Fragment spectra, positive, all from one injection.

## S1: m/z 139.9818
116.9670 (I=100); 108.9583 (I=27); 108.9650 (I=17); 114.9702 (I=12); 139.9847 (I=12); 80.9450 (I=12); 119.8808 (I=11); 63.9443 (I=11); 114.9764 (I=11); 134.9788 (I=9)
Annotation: Likely inorganic or metal-containing ion. (p = 0.65). Retention 317 s.

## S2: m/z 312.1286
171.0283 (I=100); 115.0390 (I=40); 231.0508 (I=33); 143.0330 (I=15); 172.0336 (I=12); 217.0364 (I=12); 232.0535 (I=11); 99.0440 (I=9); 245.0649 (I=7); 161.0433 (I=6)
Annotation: Best ion formula, uncertain: C11H22NO9+. (p = 0.58). Retention 324 s.
Possible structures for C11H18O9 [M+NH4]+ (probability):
- COC(=O)C(OC)(OC)C1OC(=O)C(OC)(OC)C1O, p=26%
- something else, p=74%
Fragment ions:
- 99.0440: C5H7O2+
- 115.0390: C5H7O3+ (loss of C6H15NO6)
- 143.0330: C6H7O4+ (loss of C5H15NO5)
- 171.0283: C7H7O5+ (loss of C4H15NO4)
- 231.0508: C9H11O7+ (loss of C2H11NO2)
- 245.0649: C10H13O7+ (loss of CH9NO2)

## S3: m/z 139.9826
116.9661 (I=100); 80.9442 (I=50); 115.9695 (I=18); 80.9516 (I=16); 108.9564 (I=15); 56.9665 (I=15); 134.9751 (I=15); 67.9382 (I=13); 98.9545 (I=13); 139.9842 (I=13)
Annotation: Likely inorganic or metal-containing ion. (p = 0.65). Retention 319 s.

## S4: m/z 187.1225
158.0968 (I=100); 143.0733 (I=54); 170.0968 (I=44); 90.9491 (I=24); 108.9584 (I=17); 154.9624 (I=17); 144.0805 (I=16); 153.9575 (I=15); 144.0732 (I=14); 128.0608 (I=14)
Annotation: Likely formula C12H14N2 ([M+H]+, ion C12H15N2+). Retention 321 s.

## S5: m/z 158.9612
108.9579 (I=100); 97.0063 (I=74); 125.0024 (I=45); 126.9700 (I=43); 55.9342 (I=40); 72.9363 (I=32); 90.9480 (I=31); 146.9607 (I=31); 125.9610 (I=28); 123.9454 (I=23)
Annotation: Likely inorganic or metal-containing ion. (p = 0.80). Retention 321 s.

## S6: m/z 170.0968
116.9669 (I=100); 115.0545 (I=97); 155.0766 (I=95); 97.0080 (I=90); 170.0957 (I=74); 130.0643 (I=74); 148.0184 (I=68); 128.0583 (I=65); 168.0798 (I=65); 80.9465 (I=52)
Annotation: Best ion formula, uncertain: C12H12N+. A better scan would help confirm this. Much of the strong signal is not assigned to this ion. Retention 316 s.

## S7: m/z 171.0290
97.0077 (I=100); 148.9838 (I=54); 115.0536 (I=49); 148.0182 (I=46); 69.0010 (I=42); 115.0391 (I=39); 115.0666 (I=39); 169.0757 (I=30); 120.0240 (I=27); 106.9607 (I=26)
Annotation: Ion formula C7H7O5+; adduct and structure open. May be an in-source fragment. Much of the strong signal is not assigned to this ion. Retention 329 s.

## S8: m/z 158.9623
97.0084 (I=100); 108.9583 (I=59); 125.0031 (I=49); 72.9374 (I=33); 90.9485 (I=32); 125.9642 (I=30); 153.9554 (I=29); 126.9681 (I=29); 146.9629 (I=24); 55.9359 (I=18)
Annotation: Likely inorganic or metal-containing ion. (p = 0.80). Retention 323 s.

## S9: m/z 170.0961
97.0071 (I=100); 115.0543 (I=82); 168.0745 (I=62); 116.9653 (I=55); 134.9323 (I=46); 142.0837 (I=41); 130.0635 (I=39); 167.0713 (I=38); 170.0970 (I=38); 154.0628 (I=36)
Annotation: Best ion formula, uncertain: C12H12N+. Much of the strong signal is not assigned to this ion. Retention 318 s.

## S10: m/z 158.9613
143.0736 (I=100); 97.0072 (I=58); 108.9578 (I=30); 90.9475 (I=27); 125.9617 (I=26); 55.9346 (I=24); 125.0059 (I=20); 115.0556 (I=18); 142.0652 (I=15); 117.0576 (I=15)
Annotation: Likely inorganic or metal-containing ion. A better scan would help confirm this. (p = 0.78). Retention 311 s.

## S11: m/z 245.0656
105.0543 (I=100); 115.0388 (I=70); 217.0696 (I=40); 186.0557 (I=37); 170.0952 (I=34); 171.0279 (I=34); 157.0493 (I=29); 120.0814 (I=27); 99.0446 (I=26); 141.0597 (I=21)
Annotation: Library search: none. No confident formula. Low-mass fragments fit 115.0388 C5H7O3+, 105.0543 C4H9O3+, 99.0446 C5H7O2+. Retention 332 s.

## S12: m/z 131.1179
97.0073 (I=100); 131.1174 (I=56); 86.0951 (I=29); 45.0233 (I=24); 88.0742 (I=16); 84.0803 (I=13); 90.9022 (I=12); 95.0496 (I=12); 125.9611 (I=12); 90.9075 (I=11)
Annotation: Best ion formula, uncertain: C6H15N2O+. Much of the strong signal is not assigned to this ion. Retention 313 s.

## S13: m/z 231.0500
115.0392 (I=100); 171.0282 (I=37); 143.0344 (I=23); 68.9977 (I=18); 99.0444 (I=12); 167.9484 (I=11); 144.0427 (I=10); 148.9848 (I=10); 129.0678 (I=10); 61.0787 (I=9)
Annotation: Best ion formula, uncertain: C9H11O7+. (p = 0.69). Retention 325 s.
Fragment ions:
- 68.9977: C3HO2+ (loss of C6H10O5)
- 99.0444: C5H7O2+ (loss of C4H4O5)
- 115.0392: C5H7O3+ (loss of C4H4O4)
- 143.0344: C6H7O4+ (loss of C3H4O3)
- 171.0282: C7H7O5+ (loss of C2H4O2)

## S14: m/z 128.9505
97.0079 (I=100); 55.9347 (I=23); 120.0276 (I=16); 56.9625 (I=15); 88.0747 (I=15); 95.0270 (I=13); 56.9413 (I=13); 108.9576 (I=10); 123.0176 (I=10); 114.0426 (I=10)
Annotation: Best ion formula, uncertain: C2H3Cl2O2+. Much of the strong signal is not assigned to this ion. Retention 312 s.

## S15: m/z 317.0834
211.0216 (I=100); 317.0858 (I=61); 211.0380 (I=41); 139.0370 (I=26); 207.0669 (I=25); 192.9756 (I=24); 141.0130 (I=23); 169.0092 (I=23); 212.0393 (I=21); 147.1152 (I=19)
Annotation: Best ion formula, uncertain: C11H18NaO9+. Retention 320 s.

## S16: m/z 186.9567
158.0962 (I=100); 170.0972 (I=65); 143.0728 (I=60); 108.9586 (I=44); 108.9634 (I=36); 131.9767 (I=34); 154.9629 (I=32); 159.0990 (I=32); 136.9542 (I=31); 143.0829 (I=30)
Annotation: Likely inorganic or metal-containing ion. A better scan would help confirm this. (p = 0.77). Retention 323 s.

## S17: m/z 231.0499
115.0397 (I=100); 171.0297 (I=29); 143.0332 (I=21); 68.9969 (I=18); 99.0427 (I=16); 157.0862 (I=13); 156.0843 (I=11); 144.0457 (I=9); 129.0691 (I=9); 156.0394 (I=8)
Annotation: Best ion formula, uncertain: C9H11O7+. (p = 0.61). Retention 324 s.
Fragment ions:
- 68.9969: C3HO2+ (loss of C6H10O5)
- 115.0397: C5H7O3+ (loss of C4H4O4)
- 143.0332: C6H7O4+ (loss of C3H4O3)
- 171.0297: C7H7O5+ (loss of C2H4O2)

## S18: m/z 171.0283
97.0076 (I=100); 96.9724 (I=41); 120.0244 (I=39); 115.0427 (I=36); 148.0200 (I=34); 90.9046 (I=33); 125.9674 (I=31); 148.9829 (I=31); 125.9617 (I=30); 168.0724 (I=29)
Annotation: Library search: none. No confident formula. Retention 328 s.

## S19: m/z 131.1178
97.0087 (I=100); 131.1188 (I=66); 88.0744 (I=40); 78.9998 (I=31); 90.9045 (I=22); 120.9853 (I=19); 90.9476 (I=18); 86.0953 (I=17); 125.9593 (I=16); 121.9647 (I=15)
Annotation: Best ion formula, uncertain: C6H15N2O+. Much of the strong signal is not assigned to this ion. Retention 318 s.

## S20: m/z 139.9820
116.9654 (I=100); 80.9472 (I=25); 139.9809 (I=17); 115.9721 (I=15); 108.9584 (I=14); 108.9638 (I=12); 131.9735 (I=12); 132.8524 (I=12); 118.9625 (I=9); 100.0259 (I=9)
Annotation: Likely inorganic or metal-containing ion. (p = 0.65). Retention 312 s.

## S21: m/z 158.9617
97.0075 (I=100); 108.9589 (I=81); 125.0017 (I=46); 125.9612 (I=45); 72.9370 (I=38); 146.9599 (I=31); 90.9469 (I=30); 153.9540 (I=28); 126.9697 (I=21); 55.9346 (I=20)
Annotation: Likely inorganic or metal-containing ion. (p = 0.80). Retention 334 s.

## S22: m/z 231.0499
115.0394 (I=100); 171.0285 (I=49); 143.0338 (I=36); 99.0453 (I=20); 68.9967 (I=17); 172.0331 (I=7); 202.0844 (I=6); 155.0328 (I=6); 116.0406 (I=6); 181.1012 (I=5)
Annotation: Best ion formula, uncertain: C9H11O7+. A better scan would help confirm this. (p = 0.81). Retention 327 s.
Fragment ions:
- 68.9967: C3HO2+ (loss of C6H10O5)
- 115.0394: C5H7O3+ (loss of C4H4O4)
- 143.0338: C6H7O4+ (loss of C3H4O3)
- 171.0285: C7H7O5+ (loss of C2H4O2)

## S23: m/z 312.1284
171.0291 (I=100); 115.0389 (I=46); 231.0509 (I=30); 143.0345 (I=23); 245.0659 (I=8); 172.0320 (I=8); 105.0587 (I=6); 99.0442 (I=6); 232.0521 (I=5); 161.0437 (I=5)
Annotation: Best ion formula, uncertain: C11H22NO9+. (p = 0.58). Retention 326 s.
Possible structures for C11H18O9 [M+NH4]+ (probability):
- COC(=O)C(OC)(OC)C1OC(=O)C(OC)(OC)C1O, p=26%
- something else, p=74%
Fragment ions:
- 99.0442: C5H7O2+
- 115.0389: C5H7O3+ (loss of C6H15NO6)
- 143.0345: C6H7O4+ (loss of C5H15NO5)
- 161.0437: C6H9O5+ (loss of C5H13NO4)
- 171.0291: C7H7O5+ (loss of C4H15NO4)
- 231.0509: C9H11O7+ (loss of C2H11NO2)
- 245.0659: C10H13O7+ (loss of CH9NO2)

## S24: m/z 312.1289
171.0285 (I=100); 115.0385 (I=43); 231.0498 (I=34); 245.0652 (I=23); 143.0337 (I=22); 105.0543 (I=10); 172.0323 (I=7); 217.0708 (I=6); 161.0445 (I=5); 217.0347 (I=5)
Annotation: Best ion formula, uncertain: C11H22NO9+. (p = 0.58). Retention 336 s.
Possible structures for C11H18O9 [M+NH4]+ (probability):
- COC(=O)C(OC)(OC)C1OC(=O)C(OC)(OC)C1O, p=26%
- something else, p=74%
Fragment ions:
- 105.0543: C4H9O3+
- 115.0385: C5H7O3+ (loss of C6H15NO6)
- 143.0337: C6H7O4+ (loss of C5H15NO5)
- 161.0445: C6H9O5+ (loss of C5H13NO4)
- 171.0285: C7H7O5+ (loss of C4H15NO4)
- 217.0347: C8H9O7+ (loss of C3H13NO2)
- 217.0708: C9H13O6+ (loss of C2H9NO3)
- 231.0498: C9H11O7+ (loss of C2H11NO2)
- 245.0652: C10H13O7+ (loss of CH9NO2)

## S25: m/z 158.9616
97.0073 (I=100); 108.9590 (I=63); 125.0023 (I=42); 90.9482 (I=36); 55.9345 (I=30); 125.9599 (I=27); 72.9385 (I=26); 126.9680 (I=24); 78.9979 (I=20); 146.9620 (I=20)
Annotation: Likely inorganic or metal-containing ion. (p = 0.80). Retention 322 s.

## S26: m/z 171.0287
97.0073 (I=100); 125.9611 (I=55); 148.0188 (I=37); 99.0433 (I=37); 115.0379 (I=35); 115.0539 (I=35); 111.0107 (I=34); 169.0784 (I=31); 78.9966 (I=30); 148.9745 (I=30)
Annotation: Ion formula C7H7O5+; adduct and structure open. May be an in-source fragment. Much of the strong signal is not assigned to this ion. Retention 330 s.

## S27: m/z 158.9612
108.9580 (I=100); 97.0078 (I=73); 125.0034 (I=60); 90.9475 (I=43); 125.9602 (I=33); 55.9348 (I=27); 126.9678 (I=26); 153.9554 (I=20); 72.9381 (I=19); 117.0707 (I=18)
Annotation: Likely inorganic or metal-containing ion. (p = 0.80). Retention 336 s.

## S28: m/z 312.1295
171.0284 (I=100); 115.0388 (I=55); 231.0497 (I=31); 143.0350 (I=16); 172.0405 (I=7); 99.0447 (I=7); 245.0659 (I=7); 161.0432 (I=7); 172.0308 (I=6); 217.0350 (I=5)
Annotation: Best ion formula, uncertain: C11H22NO9+. (p = 0.58). Retention 325 s.
Possible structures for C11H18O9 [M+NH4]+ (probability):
- COC(=O)C(OC)(OC)C1OC(=O)C(OC)(OC)C1O, p=26%
- something else, p=74%
Fragment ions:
- 99.0447: C5H7O2+
- 115.0388: C5H7O3+ (loss of C6H15NO6)
- 171.0284: C7H7O5+ (loss of C4H15NO4)
- 217.0350: C8H9O7+ (loss of C3H13NO2)
- 231.0497: C9H11O7+ (loss of C2H11NO2)
- 245.0659: C10H13O7+ (loss of CH9NO2)

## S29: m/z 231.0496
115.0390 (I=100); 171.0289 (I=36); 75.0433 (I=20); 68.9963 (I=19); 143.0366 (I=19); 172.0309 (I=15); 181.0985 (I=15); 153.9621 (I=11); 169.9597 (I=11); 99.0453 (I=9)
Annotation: Best ion formula, uncertain: C9H11O7+. (p = 0.82). Retention 323 s.
Fragment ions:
- 68.9963: C3HO2+ (loss of C6H10O5)
- 75.0433: C3H7O2+ (loss of C6H4O5)
- 115.0390: C5H7O3+ (loss of C4H4O4)
- 171.0289: C7H7O5+ (loss of C2H4O2)

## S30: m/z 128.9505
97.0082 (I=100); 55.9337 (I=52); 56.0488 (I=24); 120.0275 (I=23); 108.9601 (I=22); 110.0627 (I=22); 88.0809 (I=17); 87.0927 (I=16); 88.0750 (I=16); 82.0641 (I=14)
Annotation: Best ion formula, uncertain: C2H3Cl2O2+. A better scan would help confirm this. Much of the strong signal is not assigned to this ion. Retention 320 s.

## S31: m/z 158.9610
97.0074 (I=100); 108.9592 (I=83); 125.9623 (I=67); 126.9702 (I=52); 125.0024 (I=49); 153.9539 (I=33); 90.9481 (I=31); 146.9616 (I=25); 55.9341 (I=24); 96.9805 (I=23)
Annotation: Likely inorganic or metal-containing ion. (p = 0.80). Retention 335 s.

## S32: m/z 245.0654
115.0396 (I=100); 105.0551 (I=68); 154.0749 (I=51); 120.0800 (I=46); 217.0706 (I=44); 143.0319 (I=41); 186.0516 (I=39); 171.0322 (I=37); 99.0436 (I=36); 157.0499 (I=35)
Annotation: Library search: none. No confident formula. Precursor loses CO to 217.0706. Low-mass fragments fit 115.0396 C5H7O3+, 105.0551 C4H9O3+. Retention 330 s.

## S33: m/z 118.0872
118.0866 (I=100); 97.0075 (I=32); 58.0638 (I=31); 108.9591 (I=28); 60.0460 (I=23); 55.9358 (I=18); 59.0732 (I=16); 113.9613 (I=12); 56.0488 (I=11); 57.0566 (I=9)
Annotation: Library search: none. No confident formula. Low-mass fragments fit 56.0488 C3H6N+. Retention 336 s.

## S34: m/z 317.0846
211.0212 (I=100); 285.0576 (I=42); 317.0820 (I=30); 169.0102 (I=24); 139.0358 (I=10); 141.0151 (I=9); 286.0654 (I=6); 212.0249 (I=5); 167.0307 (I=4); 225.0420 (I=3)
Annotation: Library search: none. Tentative formulas, best first: C11H18NaO9+ (76% of fragment height). Retention 328 s.

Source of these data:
Organism: Dictyotales
Acquired on: UHPLC-ESI-MS qTof
Preparation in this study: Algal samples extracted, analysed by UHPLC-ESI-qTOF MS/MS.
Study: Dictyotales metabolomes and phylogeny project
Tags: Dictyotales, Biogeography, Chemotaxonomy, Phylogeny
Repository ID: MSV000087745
